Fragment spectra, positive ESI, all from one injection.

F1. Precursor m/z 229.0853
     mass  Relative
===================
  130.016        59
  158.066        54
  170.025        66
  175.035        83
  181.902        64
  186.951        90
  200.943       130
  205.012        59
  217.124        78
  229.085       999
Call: Ion formula C14H13O3+; adduct and structure open. A better scan would help confirm this. Observed at 8.7 min.

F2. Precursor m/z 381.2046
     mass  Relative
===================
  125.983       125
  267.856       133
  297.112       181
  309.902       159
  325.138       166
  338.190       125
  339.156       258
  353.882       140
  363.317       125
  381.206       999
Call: Best ion formula, uncertain: C24H29O4+. A better scan would help confirm this. Much of the strong signal is not assigned to this ion. Observed at 8.9 min.

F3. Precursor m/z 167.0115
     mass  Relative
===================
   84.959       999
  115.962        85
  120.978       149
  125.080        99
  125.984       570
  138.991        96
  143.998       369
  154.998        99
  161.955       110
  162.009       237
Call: Likely inorganic or metal-containing ion. Observed at 7.5 min.

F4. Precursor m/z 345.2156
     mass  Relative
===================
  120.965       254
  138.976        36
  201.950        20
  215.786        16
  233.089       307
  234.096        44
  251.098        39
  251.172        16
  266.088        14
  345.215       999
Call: [M+Na]+ of C16H35O4P, probably Bis(2-ethylhexyl) phosphate, CCCCC(CC)COP(=O)(O)OCC(CC)CCCC. Observed at 7.7 min.

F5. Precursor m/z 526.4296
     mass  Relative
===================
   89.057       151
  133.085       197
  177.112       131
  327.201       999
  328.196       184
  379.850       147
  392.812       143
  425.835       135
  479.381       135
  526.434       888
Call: Best ion formula, uncertain: C27H60NO8+. This spectrum alone may not be enough to confirm it. Observed at 8.8 min.
Peaks: m/z 327.201 C14H31O8+; m/z 328.196 C13H30NO8+; m/z 526.434 precursor
Possible structures for C27H56O8 [M+NH4]+ (probability): CCCCCCCCCCCCCOCCOCCOCCOCCOCCOCCOCCO 0.06; CCCCCCCCCCCC(C)OCCOCCOCCOCCOCCOCCOCCO (in silico) 0.05; CC(C)CCCCCCCCCCOCCOCCOCCOCCOCCOCCOCCO 0.03; none of these 0.86

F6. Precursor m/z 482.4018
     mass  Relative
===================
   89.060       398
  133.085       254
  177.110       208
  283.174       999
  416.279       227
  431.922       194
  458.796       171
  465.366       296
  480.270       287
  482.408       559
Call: Best ion formula, uncertain: C25H56NO7+. This spectrum alone may not be enough to confirm it. Observed at 8.8 min.

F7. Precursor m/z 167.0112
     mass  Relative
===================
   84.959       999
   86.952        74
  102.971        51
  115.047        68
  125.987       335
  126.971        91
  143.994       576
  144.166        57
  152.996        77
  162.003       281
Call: Likely inorganic or metal-containing ion. Observed at 7.0 min.

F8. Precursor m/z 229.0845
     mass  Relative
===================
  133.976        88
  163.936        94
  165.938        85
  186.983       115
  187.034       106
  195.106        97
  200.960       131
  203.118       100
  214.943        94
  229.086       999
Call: Ion formula C14H13O3+; adduct and structure open. A better scan would help confirm this. Observed at 8.1 min.

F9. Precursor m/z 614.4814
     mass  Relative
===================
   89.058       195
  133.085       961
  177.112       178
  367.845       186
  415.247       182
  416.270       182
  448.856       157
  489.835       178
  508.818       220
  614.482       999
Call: Best ion formula, uncertain: C31H68NO10+. Much of the strong signal is not assigned to this ion. Observed at 8.8 min.

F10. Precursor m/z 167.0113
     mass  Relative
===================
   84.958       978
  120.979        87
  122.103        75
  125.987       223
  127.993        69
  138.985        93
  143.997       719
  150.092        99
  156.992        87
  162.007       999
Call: Likely inorganic or metal-containing ion. Observed at 8.6 min.

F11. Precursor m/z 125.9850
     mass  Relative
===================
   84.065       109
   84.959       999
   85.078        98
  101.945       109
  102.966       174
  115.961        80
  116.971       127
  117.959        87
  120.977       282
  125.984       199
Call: Likely inorganic or metal-containing ion. Observed at 9.0 min.

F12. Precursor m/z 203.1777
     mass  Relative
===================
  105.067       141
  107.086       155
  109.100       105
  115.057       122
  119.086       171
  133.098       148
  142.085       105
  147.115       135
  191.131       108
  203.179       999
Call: Ion formula C15H23+; adduct and structure open. A better scan would help confirm this. Observed at 8.0 min.

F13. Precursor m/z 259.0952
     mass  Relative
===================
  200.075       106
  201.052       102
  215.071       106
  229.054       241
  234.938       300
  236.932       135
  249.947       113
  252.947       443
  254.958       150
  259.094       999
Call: Ion formula C15H15O4+; adduct and structure open. A better scan would help confirm this. Much of the strong signal is not assigned to this ion. Observed at 8.5 min.

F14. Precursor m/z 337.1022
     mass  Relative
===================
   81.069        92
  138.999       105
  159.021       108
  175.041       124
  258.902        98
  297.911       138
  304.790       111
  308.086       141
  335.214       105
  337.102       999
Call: Best ion formula, uncertain: C18H18NaO5+. This ion alone may not settle the call. Observed at 7.5 min.

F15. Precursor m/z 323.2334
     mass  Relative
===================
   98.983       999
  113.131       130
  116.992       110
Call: Tentatively Bis(2-ethylhexyl) phosphate, CCCCC(CC)COP(=O)(O)OCC(CC)CCCC (C16H35O4P, [M+H]+). Observed at 7.7 min.
Peaks: m/z 98.983 H4O4P+; m/z 113.131 C8H17+
Possible structures for C16H35O4P [M+H]+ (probability): Bis(2-ethylhexyl) phosphate, CCCCC(CC)COP(=O)(O)OCC(CC)CCCC 0.62; none of these 0.38

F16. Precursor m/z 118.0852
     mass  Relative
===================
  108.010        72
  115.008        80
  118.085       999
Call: Best ion formula, uncertain: C5H12NO2+. A better scan would help confirm this. Observed at 7.4 min.

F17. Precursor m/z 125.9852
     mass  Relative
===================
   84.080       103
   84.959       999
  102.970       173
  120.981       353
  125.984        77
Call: Reads as calcium adduct ion (CaC3H4NO2+). Observed at 7.9 min.

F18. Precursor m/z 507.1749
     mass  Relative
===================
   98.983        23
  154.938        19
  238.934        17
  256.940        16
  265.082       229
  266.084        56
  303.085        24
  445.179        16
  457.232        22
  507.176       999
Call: Best ion formula, uncertain: C30H28NaO6+. A better scan would help confirm this. Observed at 7.8 min.
Peaks: m/z 265.082 C15H14NaO3+; m/z 445.179 C29H26NaO3+ (CH2O3 lost); m/z 507.176 precursor

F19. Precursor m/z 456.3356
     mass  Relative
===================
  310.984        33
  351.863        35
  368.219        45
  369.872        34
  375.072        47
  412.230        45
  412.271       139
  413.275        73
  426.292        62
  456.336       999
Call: Best ion formula, uncertain: C31H42N3+. Observed at 8.6 min.

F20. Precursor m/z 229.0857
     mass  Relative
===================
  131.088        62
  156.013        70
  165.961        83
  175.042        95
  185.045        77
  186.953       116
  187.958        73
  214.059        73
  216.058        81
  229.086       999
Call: Best ion formula, uncertain: C14H13O3+. Observed at 7.6 min.

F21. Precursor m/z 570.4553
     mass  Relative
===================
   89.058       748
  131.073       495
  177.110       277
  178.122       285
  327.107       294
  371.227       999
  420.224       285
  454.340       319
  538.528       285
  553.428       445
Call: Mass differences fit NH3 to 553.428. By mass alone: 89.058 C4H9O2+. Commonly read as 89.058 (polyethylene glycol unit), though other structures fit. Observed at 8.8 min.

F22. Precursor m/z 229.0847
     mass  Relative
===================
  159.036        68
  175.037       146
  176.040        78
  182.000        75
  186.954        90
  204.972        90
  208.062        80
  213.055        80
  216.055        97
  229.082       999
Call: Unassigned. Observed at 7.1 min.

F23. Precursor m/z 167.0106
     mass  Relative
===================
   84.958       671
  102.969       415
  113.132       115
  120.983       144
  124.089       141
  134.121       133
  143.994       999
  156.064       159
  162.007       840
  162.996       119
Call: Reads as calcium adduct ion (CaC5H7N2O2+). Observed at 8.1 min.

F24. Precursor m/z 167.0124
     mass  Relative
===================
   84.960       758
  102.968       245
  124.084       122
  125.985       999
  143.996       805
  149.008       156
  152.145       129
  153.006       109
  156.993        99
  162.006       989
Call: Reads as calcium adduct ion (CaC5H7N2O2+). A better scan would help confirm this. Observed at 8.1 min.

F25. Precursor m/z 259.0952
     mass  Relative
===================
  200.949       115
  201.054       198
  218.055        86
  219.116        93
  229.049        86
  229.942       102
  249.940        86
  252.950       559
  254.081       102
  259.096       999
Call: Ion formula C15H15O4+; adduct and structure open. A better scan would help confirm this. Observed at 8.0 min.

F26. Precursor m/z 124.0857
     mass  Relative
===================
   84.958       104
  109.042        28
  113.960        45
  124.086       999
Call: Best ion formula, uncertain: C6H10N3+. A better scan would help confirm this. Observed at 8.4 min.

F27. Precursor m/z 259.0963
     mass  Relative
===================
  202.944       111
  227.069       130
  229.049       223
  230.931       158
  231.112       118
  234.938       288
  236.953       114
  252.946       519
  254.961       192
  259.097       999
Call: Ion formula C15H15O4+; adduct and structure open. A better scan would help confirm this. Much of the strong signal is not assigned to this ion. Observed at 6.9 min.

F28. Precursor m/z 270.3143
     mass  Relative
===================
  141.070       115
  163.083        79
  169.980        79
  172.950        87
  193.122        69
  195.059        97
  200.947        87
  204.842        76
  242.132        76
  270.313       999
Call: Best ion formula, uncertain: C18H40N+. Observed at 8.4 min.

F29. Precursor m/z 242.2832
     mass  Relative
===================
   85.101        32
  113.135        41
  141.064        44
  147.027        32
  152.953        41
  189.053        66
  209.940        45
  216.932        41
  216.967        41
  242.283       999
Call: Ion formula C16H36N+; adduct and structure open. A better scan would help confirm this. Observed at 7.4 min.

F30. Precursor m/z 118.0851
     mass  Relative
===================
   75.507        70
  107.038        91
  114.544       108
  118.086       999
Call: Best ion formula, uncertain: C5H12NO2+. A better scan would help confirm this. Observed at 7.4 min.

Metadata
Source: Citrus sinensis
MS platform: maXis 4G
Preparation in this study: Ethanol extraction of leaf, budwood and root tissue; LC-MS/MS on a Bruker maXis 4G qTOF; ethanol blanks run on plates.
Disease rating: 3
Material: Roots
Extract: ethanol
Strain: Valencia scion
Genotype: rootstock Swingle
Setting: orchard grove
Title: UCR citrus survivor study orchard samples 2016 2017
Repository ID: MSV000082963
